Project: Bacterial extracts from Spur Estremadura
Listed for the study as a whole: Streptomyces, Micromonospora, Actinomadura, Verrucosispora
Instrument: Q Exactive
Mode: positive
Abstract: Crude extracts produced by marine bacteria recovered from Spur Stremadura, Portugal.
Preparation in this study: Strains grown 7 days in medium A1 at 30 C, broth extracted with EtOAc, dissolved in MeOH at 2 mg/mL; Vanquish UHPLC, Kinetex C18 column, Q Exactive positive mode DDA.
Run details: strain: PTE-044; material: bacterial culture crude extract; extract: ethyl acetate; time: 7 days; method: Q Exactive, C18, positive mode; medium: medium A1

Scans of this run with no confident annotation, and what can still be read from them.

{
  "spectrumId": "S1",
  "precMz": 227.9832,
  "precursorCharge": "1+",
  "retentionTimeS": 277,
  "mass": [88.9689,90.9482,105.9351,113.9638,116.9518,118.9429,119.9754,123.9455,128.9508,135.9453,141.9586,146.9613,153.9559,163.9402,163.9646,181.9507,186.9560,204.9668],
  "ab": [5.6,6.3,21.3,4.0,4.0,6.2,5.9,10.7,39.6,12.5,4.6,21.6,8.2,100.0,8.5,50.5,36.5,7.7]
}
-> Reads as inorganic or metal-containing ion.

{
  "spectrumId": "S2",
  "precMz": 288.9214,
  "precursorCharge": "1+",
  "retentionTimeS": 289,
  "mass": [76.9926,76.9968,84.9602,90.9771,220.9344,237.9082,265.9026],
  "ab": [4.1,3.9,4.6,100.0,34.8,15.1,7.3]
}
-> Reads as inorganic or metal-containing ion.

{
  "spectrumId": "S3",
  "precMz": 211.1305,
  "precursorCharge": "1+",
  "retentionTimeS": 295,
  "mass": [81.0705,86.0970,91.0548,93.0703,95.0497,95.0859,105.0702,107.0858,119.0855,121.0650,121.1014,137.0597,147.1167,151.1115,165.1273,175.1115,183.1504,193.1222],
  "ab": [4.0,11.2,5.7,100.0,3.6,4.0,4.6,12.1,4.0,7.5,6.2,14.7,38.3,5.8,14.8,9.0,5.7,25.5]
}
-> By mass alone: 86.0970 C5H12N+. Formula: undetermined. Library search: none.

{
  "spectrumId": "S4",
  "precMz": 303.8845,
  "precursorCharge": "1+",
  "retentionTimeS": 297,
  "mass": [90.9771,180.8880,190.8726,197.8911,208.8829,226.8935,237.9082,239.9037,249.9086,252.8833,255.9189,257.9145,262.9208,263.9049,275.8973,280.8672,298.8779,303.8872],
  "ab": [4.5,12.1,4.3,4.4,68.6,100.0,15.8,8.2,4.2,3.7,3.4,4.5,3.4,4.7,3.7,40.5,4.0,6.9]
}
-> Reads as inorganic or metal-containing ion.

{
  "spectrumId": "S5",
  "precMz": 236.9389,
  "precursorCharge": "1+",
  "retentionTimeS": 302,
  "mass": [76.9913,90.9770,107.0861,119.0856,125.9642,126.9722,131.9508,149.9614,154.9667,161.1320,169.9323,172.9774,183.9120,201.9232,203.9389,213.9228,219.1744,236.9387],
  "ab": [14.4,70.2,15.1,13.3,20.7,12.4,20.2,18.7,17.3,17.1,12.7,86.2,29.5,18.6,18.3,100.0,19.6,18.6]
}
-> Reads as inorganic or metal-containing ion.

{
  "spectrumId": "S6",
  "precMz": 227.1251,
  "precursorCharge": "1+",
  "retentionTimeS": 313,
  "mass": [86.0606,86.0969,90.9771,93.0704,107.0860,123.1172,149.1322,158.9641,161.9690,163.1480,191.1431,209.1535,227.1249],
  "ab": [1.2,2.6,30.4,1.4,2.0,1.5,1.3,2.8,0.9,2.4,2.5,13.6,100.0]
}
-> Best ion formula, uncertain: C10H20NaO4+. The call may need more than this one scan.

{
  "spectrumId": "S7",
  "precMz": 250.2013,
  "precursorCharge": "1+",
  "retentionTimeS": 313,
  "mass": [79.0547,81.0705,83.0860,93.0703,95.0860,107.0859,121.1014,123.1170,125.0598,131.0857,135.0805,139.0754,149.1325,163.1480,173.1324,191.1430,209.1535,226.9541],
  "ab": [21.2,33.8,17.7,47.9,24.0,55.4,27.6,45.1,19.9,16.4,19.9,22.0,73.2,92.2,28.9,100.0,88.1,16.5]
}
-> Best ion formula, uncertain: C12H28NO4+. This scan alone may not settle the call.
Peaks: 79.0547: C6H7+; 81.0705: C6H9+; 83.0860: C6H11+; 93.0703: C7H9+; 95.0860: C7H11+; 107.0859: C8H11+; 121.1014: C9H13+; 123.1170: C9H15+; 125.0598: C7H9O2+; 131.0857: C10H11+; 135.0805: C9H11O+; 149.1325: C11H17+

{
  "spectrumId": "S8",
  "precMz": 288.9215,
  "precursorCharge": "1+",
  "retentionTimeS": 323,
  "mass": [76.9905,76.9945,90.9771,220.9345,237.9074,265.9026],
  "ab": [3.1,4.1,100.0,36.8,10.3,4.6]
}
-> Reads as inorganic or metal-containing ion.
